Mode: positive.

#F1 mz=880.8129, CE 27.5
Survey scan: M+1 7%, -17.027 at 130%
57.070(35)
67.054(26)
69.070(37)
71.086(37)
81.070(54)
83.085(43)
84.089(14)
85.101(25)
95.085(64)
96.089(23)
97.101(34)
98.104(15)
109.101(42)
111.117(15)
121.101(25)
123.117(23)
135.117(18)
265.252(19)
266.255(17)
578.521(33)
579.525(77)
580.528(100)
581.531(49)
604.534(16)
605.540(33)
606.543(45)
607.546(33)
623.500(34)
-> Small ions: 135.117 C10H15+, 123.117 C9H15+, 121.101 C9H13+, 111.117 C8H15+, 109.101 C8H13+, 97.101 C7H13+, 95.085 C7H11+, 85.101 C6H13+, 83.085 C6H11+, 81.070 C6H9+, 71.086 C5H11+, 69.070 C5H9+, 67.054 C5H7+, 57.070 C4H9+. Observed at 24.6 min.

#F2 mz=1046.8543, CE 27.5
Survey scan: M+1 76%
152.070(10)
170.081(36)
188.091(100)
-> Small ions: 170.081 C8H12NO3+, 152.070 C8H10NO2+. Observed at 24.6 min.

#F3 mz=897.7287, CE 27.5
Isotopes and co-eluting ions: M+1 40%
57.070(48) (C4H9+)
67.054(59) (C5H7+)
69.070(33) (C5H9+)
71.085(59) (C5H11+)
81.070(86) (C6H9+)
83.085(68) (C6H11+)
85.101(41) (C6H13+)
88.112(38)
91.054(18) (C7H7+)
93.070(31) (C7H9+)
95.085(100) (C7H11+)
97.101(44) (C7H13+)
102.128(19)
107.085(24) (C8H11+)
109.101(58) (C8H13+)
119.085(18) (C9H11+)
121.102(35) (C9H13+)
123.117(40) (C9H15+)
133.101(27) (C10H13+)
135.117(30) (C10H15+)
137.132(20) (C10H17+)
262.252(49)
264.268(69)
265.273(11)
551.500(11)
599.502(44) (C39H67O4+)
600.504(21)
601.517(61) (C39H69O4+)
-> Tentative composition C55H102KO6+. Observed at 24.6 min.

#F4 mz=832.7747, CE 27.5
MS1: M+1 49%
57.034(7) (C3H5O+)
57.070(26) (C4H9+)
67.054(14) (C5H7+)
69.070(21) (C5H9+)
71.086(26) (C5H11+)
81.070(33) (C6H9+)
83.085(28) (C6H11+)
85.101(21) (C6H13+)
93.070(6) (C7H9+)
95.085(37) (C7H11+)
97.101(18) (C7H13+)
107.085(7) (C8H11+)
109.101(23) (C8H13+)
111.117(10) (C8H15+)
121.101(15) (C9H13+)
123.117(14) (C9H15+)
135.116(15) (C10H15+)
137.132(9) (C10H17+)
149.132(8) (C11H17+)
184.073(28)
237.221(6) (C16H29O+)
239.236(8) (C16H31O+)
240.267(14) (C16H34N+)
265.251(8) (C18H33O+)
299.061(7)
355.069(6)
549.486(20) (C35H65O4+)
575.502(100) (C37H67O4+)
-> Tentative composition C53H102NO5+. Observed at 24.8 min.

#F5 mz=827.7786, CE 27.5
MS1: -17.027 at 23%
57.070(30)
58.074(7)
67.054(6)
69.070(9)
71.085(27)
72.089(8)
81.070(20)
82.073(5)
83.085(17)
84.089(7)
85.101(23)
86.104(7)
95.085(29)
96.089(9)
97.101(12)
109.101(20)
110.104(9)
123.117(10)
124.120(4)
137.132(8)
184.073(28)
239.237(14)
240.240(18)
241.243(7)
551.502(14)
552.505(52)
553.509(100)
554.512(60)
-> Small ions: 137.132 C10H17+, 123.117 C9H15+, 109.101 C8H13+, 97.101 C7H13+, 95.085 C7H11+, 85.101 C6H13+, 83.085 C6H11+, 81.070 C6H9+, 71.085 C5H11+, 69.070 C5H9+, 67.054 C5H7+, 57.070 C4H9+. Observed at 24.8 min.

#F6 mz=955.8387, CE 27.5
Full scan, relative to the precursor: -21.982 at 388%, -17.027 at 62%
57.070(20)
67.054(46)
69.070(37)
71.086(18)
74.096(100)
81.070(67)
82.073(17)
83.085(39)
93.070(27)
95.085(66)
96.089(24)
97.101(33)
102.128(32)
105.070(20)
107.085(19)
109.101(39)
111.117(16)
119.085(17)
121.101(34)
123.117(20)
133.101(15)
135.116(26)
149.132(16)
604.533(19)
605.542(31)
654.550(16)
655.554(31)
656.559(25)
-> Small ions: 149.132 C11H17+, 135.116 C10H15+, 133.101 C10H13+, 123.117 C9H15+, 121.101 C9H13+, 119.085 C9H11+, 111.117 C8H15+, 109.101 C8H13+, 107.085 C8H11+, 105.070 C8H9+, 102.128 C6H16N+, 97.101 C7H13+, 95.085 C7H11+, 93.070 C7H9+, 83.085 C6H11+, 81.070 C6H9+, 74.096 C4H12N+, 71.086 C5H11+, 69.070 C5H9+, 67.054 C5H7+, 57.070 C4H9+. Observed at 24.4 min.

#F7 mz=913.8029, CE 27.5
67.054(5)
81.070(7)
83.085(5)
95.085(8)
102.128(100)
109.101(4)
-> Composition C58H106NO6+; not identified further. Class: Glycerolipids. What was isolated is the M+1 isotope of that ion. The spectrum may be mixed. Observed at 24.4 min.

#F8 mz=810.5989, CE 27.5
57.070(20) (C4H9+)
67.054(4) (C5H7+)
69.070(6) (C5H9+)
71.086(21) (C5H11+)
81.070(13) (C6H9+)
83.085(13) (C6H11+)
85.101(14) (C6H13+)
95.085(24) (C7H11+)
97.101(9) (C7H13+)
109.101(15) (C8H13+)
111.117(5) (C8H15+)
123.117(10) (C9H15+)
137.132(6) (C10H17+)
184.073(100)
225.221(7) (C15H29O+)
239.236(10) (C16H31O+)
523.471(11) (C33H63O4+)
537.487(72) (C34H65O4+)
551.502(35)
565.515(8) (C34H70NaO4+)
-> Tentative composition C44H86NNaO8P+. Class: Glycerophospholipids. This ion alone may not settle the call. The spectrum may be mixed. Observed at 24.5 min.

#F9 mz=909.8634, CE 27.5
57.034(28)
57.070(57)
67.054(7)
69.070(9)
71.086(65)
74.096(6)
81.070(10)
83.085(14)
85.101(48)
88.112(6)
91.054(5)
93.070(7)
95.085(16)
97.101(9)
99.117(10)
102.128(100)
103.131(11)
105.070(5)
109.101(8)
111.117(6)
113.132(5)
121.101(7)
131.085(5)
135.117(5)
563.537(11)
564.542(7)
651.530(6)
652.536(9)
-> Small ions: 135.117 C10H15+, 131.085 C10H11+, 121.101 C9H13+, 113.132 C8H17+, 111.117 C8H15+, 109.101 C8H13+, 105.070 C8H9+, 102.128 C6H16N+, 99.117 C7H15+, 97.101 C7H13+, 95.085 C7H11+, 93.070 C7H9+, 91.054 C7H7+, 88.112 C5H14N+, 85.101 C6H13+, 83.085 C6H11+, 81.070 C6H9+, 74.096 C4H12N+, 71.086 C5H11+, 69.070 C5H9+, 67.054 C5H7+, 57.070 C4H9+, 57.034 C3H5O+. The spectrum may be mixed. Observed at 24.8 min.

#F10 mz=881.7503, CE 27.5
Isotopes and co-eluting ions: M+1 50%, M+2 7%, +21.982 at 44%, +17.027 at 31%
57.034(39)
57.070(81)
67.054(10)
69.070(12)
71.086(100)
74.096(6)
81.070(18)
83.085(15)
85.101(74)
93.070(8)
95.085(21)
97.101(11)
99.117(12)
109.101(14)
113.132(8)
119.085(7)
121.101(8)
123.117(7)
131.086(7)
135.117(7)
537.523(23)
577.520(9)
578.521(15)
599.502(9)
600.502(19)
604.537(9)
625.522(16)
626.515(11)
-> Small ions: 135.117 C10H15+, 131.086 C10H11+, 123.117 C9H15+, 121.101 C9H13+, 119.085 C9H11+, 113.132 C8H17+, 109.101 C8H13+, 99.117 C7H15+, 97.101 C7H13+, 95.085 C7H11+, 93.070 C7H9+, 85.101 C6H13+, 83.085 C6H11+, 81.070 C6H9+, 74.096 C4H12N+, 71.086 C5H11+, 69.070 C5H9+, 67.054 C5H7+, 57.070 C4H9+, 57.034 C3H5O+. Observed at 24.6 min.

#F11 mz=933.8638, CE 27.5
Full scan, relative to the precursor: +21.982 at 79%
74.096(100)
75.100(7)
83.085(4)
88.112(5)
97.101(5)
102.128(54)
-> Composition C59H114NO6+; not identified further. Class: Glycerolipids. What was isolated is the M+1 isotope of that ion. Observed at 24.6 min.

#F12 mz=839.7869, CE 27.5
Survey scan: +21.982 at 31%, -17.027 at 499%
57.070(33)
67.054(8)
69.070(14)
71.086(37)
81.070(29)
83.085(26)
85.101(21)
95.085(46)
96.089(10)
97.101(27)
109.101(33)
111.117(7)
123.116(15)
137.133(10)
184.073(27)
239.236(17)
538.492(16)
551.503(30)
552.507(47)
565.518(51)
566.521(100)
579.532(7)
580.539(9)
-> Composition C52H104NO6+; not identified further. Class: Glycerolipids. What was isolated is the M+1 isotope of that ion. Observed at 24.7 min.

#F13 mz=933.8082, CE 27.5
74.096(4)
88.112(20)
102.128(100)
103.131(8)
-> Tentative composition C61H106NO5+. What was isolated is the M+1 isotope of that ion. The spectrum may be mixed. Observed at 24.5 min.

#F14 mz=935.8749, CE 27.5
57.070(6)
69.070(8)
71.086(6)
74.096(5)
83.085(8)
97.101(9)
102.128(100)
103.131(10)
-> Small ions: 102.128 C6H16N+, 97.101 C7H13+, 83.085 C6H11+, 74.096 C4H12N+, 71.086 C5H11+, 69.070 C5H9+, 57.070 C4H9+. The spectrum may be mixed. Observed at 24.5 min.

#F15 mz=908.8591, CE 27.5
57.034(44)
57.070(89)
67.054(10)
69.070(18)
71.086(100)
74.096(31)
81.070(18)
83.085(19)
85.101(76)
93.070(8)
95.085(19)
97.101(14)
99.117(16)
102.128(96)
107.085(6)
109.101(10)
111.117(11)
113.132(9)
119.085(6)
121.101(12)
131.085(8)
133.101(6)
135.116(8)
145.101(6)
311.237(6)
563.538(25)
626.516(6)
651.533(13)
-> Small ions: 145.101 C11H13+, 135.116 C10H15+, 133.101 C10H13+, 131.085 C10H11+, 121.101 C9H13+, 119.085 C9H11+, 113.132 C8H17+, 111.117 C8H15+, 109.101 C8H13+, 107.085 C8H11+, 102.128 C6H16N+, 99.117 C7H15+, 97.101 C7H13+, 95.085 C7H11+, 93.070 C7H9+, 85.101 C6H13+, 83.085 C6H11+, 81.070 C6H9+, 74.096 C4H12N+, 71.086 C5H11+, 69.070 C5H9+, 67.054 C5H7+, 57.070 C4H9+, 57.034 C3H5O+. The spectrum may be mixed. Observed at 24.6 min.

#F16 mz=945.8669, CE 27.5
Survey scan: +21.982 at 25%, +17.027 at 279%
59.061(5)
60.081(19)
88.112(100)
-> Small ions: 88.112 C5H14N+, 60.081 C3H10N+, 59.061 C2H7N2+. Observed at 24.7 min.

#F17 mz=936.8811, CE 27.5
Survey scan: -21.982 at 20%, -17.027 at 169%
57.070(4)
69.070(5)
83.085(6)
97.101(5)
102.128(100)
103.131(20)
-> Small ions: 102.128 C6H16N+, 97.101 C7H13+, 83.085 C6H11+, 69.070 C5H9+. Observed at 24.6 min.

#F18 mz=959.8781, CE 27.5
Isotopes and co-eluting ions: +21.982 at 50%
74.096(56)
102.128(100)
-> Small ions: 102.128 C6H16N+, 74.096 C4H12N+. Observed at 24.7 min.

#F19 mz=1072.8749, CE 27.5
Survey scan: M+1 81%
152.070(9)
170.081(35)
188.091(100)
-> Small ions: 170.081 C8H12NO3+, 152.070 C8H10NO2+. Observed at 24.6 min.

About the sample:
Instrument: Thermo Q Exactive Orbitrap
Study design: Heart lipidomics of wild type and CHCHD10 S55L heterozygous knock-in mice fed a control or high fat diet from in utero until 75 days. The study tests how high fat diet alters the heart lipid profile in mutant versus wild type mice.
Method: positive mode
Run type: pooled QC
Run details: treatment: Control Diet; genotype: CHCHD10 S55L Het; chromatography: Reversed phase; Imtakt Cadenza CD-C18 (150 x 2.1mm, 3um)
Study: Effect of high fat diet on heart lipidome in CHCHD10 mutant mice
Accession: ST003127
